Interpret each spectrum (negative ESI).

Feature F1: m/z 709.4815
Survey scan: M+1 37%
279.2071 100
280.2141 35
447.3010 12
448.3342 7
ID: Ion formula probably C40H70O8P-. This scan alone may not settle the call. Retention 5656 s. CE 35.

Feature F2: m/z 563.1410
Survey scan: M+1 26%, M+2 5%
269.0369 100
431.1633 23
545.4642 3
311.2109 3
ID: Ion formula C26H27O14-; adduct and structure open. This scan alone may not settle the call. Some main peaks are unassigned, so the spectrum may be mixed. Retention 5666 s. CE 35.

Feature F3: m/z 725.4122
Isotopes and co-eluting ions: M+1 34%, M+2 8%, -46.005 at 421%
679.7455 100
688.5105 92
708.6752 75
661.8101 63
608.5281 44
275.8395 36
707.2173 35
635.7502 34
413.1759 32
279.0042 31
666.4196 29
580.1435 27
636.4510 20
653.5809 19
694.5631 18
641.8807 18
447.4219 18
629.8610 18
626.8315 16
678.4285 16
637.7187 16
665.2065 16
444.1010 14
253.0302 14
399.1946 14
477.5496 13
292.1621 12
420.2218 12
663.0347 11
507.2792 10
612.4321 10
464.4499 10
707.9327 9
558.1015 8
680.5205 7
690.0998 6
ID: Ion formula probably C38H61O13-. This scan alone may not settle the call. Some main peaks are unassigned, so the spectrum may be mixed. Retention 5674 s. CE 35.

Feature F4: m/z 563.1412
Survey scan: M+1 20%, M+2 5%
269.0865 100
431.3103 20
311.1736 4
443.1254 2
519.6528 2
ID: Ion formula probably C26H27O14-. This scan alone may not settle the call. Retention 5635 s. CE 35.

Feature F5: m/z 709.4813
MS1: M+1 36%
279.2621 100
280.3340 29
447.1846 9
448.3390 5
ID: Ion formula probably C40H70O8P-. This scan alone may not settle the call. Some main peaks are unassigned, so the spectrum may be mixed. Retention 5653 s. CE 35.

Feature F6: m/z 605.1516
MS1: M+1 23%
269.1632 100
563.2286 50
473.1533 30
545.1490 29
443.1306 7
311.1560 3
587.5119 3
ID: Ion formula probably C28H29O15-. This scan alone may not settle the call. Retention 5665 s. CE 35.

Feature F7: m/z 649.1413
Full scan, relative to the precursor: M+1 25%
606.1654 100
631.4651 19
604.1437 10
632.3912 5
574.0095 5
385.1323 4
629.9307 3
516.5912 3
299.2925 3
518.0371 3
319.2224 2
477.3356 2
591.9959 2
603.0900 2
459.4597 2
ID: Formula candidates: C21H35N2O17P2- (score 0.12, explains 44%). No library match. Retention 5650 s. CE 35.

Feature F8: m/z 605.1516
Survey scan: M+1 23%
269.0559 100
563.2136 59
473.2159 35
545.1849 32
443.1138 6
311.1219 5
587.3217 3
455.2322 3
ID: Ion formula probably C28H29O15-. This scan alone may not settle the call. Some main peaks are unassigned, so the spectrum may be mixed. Retention 5661 s. CE 35.

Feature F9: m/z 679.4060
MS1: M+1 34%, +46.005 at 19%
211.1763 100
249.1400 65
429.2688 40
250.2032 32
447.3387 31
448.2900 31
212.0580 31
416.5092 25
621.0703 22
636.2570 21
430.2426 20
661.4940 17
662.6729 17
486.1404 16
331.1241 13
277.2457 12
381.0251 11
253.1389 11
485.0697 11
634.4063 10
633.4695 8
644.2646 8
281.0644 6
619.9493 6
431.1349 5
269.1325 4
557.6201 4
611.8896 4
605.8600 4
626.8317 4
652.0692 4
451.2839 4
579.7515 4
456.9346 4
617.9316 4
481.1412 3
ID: Ion formula probably C37H59O11-. Another ion of the same compound would help confirm this. Some main peaks are unassigned, so the spectrum may be mixed. Retention 5665 s. CE 35.

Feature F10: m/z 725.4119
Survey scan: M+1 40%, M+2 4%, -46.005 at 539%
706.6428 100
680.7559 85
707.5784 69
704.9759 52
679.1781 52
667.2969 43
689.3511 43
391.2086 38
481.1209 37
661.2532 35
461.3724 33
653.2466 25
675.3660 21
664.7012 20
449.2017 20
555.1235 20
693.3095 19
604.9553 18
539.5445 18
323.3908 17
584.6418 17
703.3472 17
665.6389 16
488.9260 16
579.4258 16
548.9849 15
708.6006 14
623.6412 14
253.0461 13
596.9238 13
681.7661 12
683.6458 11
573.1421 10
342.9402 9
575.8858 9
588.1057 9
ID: Ion formula probably C38H61O13-. Some main peaks are unassigned, so the spectrum may be mixed. Retention 5666 s. CE 35.

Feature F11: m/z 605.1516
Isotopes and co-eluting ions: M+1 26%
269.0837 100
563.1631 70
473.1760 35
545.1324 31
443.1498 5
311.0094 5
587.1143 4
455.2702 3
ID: Ion formula probably C28H29O15-. This scan alone may not settle the call. Retention 5637 s. CE 35.

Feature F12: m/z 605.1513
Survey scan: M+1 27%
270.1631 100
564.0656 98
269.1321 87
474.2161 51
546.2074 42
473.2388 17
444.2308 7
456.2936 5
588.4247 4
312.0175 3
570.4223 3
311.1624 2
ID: Ion formula probably C28H29O15-. This scan alone may not settle the call. Some main peaks are unassigned, so the spectrum may be mixed. Retention 5655 s. CE 35.

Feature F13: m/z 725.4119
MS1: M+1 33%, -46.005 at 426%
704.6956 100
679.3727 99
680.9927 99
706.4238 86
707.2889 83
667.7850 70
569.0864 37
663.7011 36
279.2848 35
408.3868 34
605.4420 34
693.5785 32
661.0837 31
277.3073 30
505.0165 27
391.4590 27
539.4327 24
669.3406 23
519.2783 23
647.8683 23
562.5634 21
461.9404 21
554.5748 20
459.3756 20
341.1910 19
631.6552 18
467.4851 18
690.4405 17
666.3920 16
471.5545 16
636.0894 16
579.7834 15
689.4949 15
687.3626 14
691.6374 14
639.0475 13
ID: Ion formula probably C38H61O13-. Some main peaks are unassigned, so the spectrum may be mixed. Retention 5671 s. CE 35.

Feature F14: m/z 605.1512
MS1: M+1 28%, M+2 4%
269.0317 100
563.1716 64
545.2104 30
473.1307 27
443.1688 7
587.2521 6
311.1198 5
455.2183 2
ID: Ion formula probably C28H29O15-. This scan alone may not settle the call. Retention 5658 s. CE 35.

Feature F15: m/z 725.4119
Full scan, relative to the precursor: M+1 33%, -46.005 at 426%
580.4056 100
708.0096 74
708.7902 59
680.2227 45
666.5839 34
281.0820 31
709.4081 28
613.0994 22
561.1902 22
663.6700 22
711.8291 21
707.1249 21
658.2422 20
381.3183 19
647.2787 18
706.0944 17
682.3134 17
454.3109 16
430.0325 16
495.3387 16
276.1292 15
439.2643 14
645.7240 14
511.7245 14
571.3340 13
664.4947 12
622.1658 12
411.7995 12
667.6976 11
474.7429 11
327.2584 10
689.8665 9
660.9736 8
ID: Ion formula probably C38H61O13-. This scan alone may not settle the call. Some main peaks are unassigned, so the spectrum may be mixed. Retention 5672 s. CE 35.

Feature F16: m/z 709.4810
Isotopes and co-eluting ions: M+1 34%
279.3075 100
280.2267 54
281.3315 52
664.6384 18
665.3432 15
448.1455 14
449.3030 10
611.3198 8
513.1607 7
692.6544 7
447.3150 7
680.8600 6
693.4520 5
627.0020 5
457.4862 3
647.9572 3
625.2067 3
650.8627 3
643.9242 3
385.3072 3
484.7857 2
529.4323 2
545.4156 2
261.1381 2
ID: Ion formula probably C40H70O8P-. This scan alone may not settle the call. Some main peaks are unassigned, so the spectrum may be mixed. Retention 5672 s. CE 35.

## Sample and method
Listed for the study as a whole: Petroselinum crispum, blank sample
Instrument: LTQ-FT (Thermo Fisher Scientific)
This injection: organism: Petroselinum crispum; treatment: greenhouse grown, 15N labeled; cultivar: Paramount
Study: LC-MS analysis of parsley
Accession: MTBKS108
